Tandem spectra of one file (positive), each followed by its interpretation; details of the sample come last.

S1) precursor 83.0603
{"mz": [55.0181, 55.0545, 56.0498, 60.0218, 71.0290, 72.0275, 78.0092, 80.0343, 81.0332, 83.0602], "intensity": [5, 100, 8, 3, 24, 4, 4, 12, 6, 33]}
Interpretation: Ion C4H7N2+, likely [M+H]+ of C4H6N2; structure open. Retention time: 490 s.

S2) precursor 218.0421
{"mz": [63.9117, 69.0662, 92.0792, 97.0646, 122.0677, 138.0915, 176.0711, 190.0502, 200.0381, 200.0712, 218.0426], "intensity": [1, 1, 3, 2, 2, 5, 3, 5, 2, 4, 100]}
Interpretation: Composition C9H9NNaO4+; not identified further. This ion alone may not settle the call. Retention time: 481 s.

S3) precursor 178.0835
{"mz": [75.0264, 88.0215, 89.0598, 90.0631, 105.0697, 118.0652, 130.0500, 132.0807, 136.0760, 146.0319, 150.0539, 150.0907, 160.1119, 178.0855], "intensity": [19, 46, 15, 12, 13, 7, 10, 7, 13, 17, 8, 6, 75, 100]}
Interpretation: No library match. No formula scored well. Fragments with one fitting formula: 136.0760 C8H10NO+, 130.0500 C5H8NO3+, 89.0598 C4H9O2+. Retention time: 489 s.

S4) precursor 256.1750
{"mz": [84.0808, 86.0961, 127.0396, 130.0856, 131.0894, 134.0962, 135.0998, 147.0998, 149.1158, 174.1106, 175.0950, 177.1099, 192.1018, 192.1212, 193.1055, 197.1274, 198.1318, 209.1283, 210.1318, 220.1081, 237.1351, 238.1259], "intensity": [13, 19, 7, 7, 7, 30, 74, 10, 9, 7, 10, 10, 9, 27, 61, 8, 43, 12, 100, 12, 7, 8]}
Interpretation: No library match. No formula scored well. Fragments with one fitting formula: 84.0808 C5H10N+. Retention time: 489 s.

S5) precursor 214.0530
{"mz": [108.0443, 110.0600, 128.0707, 141.0006, 154.0320, 168.1017, 196.0428, 196.0969, 196.1331, 214.0532], "intensity": [6, 7, 6, 4, 100, 9, 25, 5, 4, 59], "ion": ["C6H6NO+ (loss of C3H6O2S)", "C6H8NO+ (loss of C3H4O2S)", "C6H10NO2+ (loss of C3H2OS)", "", "C7H8NOS+ (loss of C2H4O2)", "", "C9H10NO2S+ (loss of H2O)", "", "", "C9H12NO3S+ (precursor)"]}
Interpretation: [M+H]+ of C9H11NO3S; best candidate, uncertain: N-(4-hydroxy-3-methylsulfinylphenyl)acetamide, CC(=O)Nc1ccc(O)c(S(C)=O)c1. Confidence 0.64. Retention time: 491 s.
Chance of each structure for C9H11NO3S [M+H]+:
  0.64 N-(4-hydroxy-3-methylsulfinylphenyl)acetamide, CC(=O)Nc1ccc(O)c(S(C)=O)c1
  0.36 something else

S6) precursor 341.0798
{"mz": [70.0652, 98.0599, 136.0756, 150.0913, 164.0705, 165.0535, 165.0749, 216.0323, 233.1280, 261.1232, 341.0800], "intensity": [31, 21, 23, 3, 6, 9, 7, 29, 4, 100, 77], "ion": ["C4H8N+", "C5H8NO+", "C8H10NO+", "", "C9H10NO2+ (loss of C5H7NO4S)", "", "C6H13O5+ (loss of C8H4N2OS)", "C8H10NO4S+ (loss of C6H7NO2)", "", "C14H17N2O3+ (loss of SO3)", "C14H17N2O6S+ (precursor)"]}
Interpretation: [M+H]+ of C14H16N2O6S; probably cyclo(Pro-sTyr), O=C1NC(Cc2ccc(OS(=O)(=O)O)cc2)C(=O)N2CCCC12 or a near isomer. Confidence 0.73. Retention time: 485 s.
Chance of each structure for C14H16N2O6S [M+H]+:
  0.73 cyclo(Pro-sTyr), O=C1NC(Cc2ccc(OS(=O)(=O)O)cc2)C(=O)N2CCCC12
  0.27 something else

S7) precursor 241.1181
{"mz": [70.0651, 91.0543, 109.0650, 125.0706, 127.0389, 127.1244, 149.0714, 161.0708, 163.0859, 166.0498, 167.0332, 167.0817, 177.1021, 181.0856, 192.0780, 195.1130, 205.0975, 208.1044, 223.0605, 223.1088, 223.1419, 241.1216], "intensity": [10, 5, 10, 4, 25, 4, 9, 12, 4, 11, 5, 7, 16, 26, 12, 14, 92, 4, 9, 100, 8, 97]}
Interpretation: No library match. No formula scored well. Mass differences fit H2O to 223.1088, 2 H2O to 205.0975, CH2O2 to 195.1130, CH2O2 + H2O to 177.1021. Fragments with one fitting formula: 167.0817 C8H11N2O2+, 127.0389 C6H7O3+, 109.0650 C7H9O+, 70.0651 C4H8N+. Retention time: 486 s.

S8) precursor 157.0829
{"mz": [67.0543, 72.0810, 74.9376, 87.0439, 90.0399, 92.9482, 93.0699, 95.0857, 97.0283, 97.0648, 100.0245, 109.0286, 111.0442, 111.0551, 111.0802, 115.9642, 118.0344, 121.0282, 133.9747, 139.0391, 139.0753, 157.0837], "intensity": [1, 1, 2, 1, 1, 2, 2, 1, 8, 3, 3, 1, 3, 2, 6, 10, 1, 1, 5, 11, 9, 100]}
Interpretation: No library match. No formula scored well. Fragments with one fitting formula: 111.0551 C5H7N2O+, 111.0442 C6H7O2+, 97.0283 C5H5O2+, 87.0439 C4H7O2+. Retention time: 483 s.

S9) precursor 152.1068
{"mz": [57.0702, 95.0127, 96.0443, 110.0600, 117.0698, 124.0393, 124.0754, 134.0963, 152.1068], "intensity": [4, 83, 16, 59, 20, 28, 4, 100, 35], "ion": ["", "", "C5H6NO+ (loss of C4H8)", "C6H8NO+ (loss of C3H6)", "C9H9+ (loss of H2O + NH3)", "", "", "C9H12N+ (loss of H2O)", "C9H14NO+ (precursor)"]}
Interpretation: Ion C9H14NO+, likely [M+H]+ of C9H13NO; structure open. This scan alone may not settle the call. Confidence 0.80. Retention time: 480 s.

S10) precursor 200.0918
{"mz": [74.0963, 75.0998, 138.0549, 154.0862, 165.0550, 182.0811, 182.1176, 183.0655, 200.0919], "intensity": [6, 3, 5, 100, 3, 48, 5, 3, 21], "ion": ["", "", "C7H8NO2+ (loss of C2H6O2)", "C8H12NO2+ (loss of CH2O2)", "", "C9H12NO3+ (loss of H2O)", "", "", "C9H14NO4+ (precursor)"]}
Interpretation: Ion formula probably C9H14NO4+. This scan alone may not settle the call. Confidence 0.89. Retention time: 480 s.

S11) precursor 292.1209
{"mz": [77.0055, 94.0321, 256.1006, 292.1200], "intensity": [57, 100, 4, 10], "ion": ["C2H5OS+", "C2H8NOS+ (loss of C10H14O4)", "C12H18NO3S+ (loss of 2 H2O)", "C12H22NO5S+ (precursor)"]}
Interpretation: Ion formula probably C12H22NO5S+. This scan alone may not settle the call. Confidence 0.84. Retention time: 486 s.

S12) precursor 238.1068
{"mz": [81.0335, 84.0443, 109.0284, 130.0499, 140.0455, 146.0964, 151.0869, 190.0609, 192.0654, 192.1017, 197.0668, 220.0958, 238.1074], "intensity": [4, 6, 16, 26, 4, 22, 4, 10, 62, 100, 83, 4, 19], "ion": ["", "C4H6NO+ (loss of C8H10O3)", "C6H5O2+ (loss of C6H11NO2)", "C5H8NO3+ (loss of C7H8O)", "", "C10H12N+ (loss of C2H4O4)", "", "", "C10H10NO3+ (loss of C2H6O)", "C11H14NO2+ (loss of CH2O2)", "", "", "C12H16NO4+ (precursor)"]}
Interpretation: [M+H]+ of C12H15NO4; best candidate, uncertain: 1-carboxyethylphenylalanine, CC(NC(Cc1ccccc1)C(=O)O)C(=O)O. Confidence 0.52. Retention time: 482 s.
Chance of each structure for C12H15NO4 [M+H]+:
  0.52 1-carboxyethylphenylalanine, CC(NC(Cc1ccccc1)C(=O)O)C(=O)O
  0.48 something else

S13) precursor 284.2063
{"mz": [89.0596, 133.0858, 151.0962, 177.1124, 195.1236, 239.1485], "intensity": [50, 56, 5, 11, 4, 100], "ion": ["C4H9O2+ (loss of C8H21NO4)", "C6H13O3+ (loss of C6H17NO3)", "C6H15O4+ (loss of C6H15NO2)", "", "C8H19O5+ (loss of C4H11NO)", "C10H23O6+ (loss of C2H7N)"]}
Interpretation: [M+NH4]+ of C12H26O6; best candidate, uncertain: 3,6,9,12,15-Pentaoxaheptadecan-1-ol, CCOCCOCCOCCOCCOCCO. Likely class: Organooxygen compounds. Confidence 0.55. Retention time: 488 s.
Chance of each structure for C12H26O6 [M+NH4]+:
  0.55 3,6,9,12,15-Pentaoxaheptadecan-1-ol, CCOCCOCCOCCOCCOCCO
  0.45 something else

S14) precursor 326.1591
{"mz": [60.0810, 85.0283, 137.0598, 144.1018, 165.0546, 183.0651, 211.1438, 213.1233, 238.0570, 267.0863, 280.0678, 326.1597], "intensity": [13, 44, 2, 3, 47, 11, 1, 2, 2, 12, 2, 100], "ion": ["C3H10N+", "C4H5O2+", "C8H9O2+ (loss of C8H15NO4)", "C7H14NO2+ (loss of C9H10O4)", "C9H9O3+ (loss of C7H15NO3)", "C9H11O4+ (loss of C7H13NO2)", "", "", "", "C13H15O6+ (loss of C3H9N)", "", "C16H24NO6+ (precursor)"]}
Interpretation: Ion C16H24NO6+, likely [M+H]+ of C16H23NO6; structure open. Confidence 0.75. Retention time: 483 s.
Chance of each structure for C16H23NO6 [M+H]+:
  0.13 C[N+](C)(C)CC(CC(=O)[O-])OC(=O)CCc1cc(O)cc(O)c1 (in silico)
  0.87 something else

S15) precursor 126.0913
{"mz": [55.0545, 56.0498, 56.9650, 69.0336, 70.0651, 80.0496, 81.0337, 83.0492, 83.0853, 84.0443, 84.0805, 84.9596, 98.0600, 98.0964, 102.9482, 102.9554, 102.9705, 108.0113, 108.0442, 109.0646, 120.9809, 126.0913], "intensity": [2, 2, 2, 2, 4, 6, 1, 3, 1, 9, 1, 18, 26, 2, 2, 1, 5, 3, 5, 1, 2, 100], "ion": ["C4H7+ (loss of C3H5NO)", "C3H6N+ (loss of C4H6O)", "", "C4H5O+ (loss of C3H7N)", "C4H8N+ (loss of C3H4O)", "C5H6N+ (loss of C2H6O)", "C5H5O+ (loss of C2H7N)", "C5H7O+ (loss of C2H5N)", "C6H11+ (loss of HNCO)", "C4H6NO+ (loss of C3H6)", "C5H10N+ (loss of C2H2O)", "", "C5H8NO+ (loss of C2H4)", "C6H12N+ (loss of CO)", "", "", "", "", "", "C7H9O+ (loss of NH3)", "", "C7H12NO+ (precursor)"]}
Interpretation: Ion formula probably C7H12NO+. May be an in-source fragment. Confidence 0.81. Retention time: 486 s.

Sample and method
Species: Homo sapiens
Method: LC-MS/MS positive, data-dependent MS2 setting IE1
Material: urine
Treatment: nonsmokers
Dataset: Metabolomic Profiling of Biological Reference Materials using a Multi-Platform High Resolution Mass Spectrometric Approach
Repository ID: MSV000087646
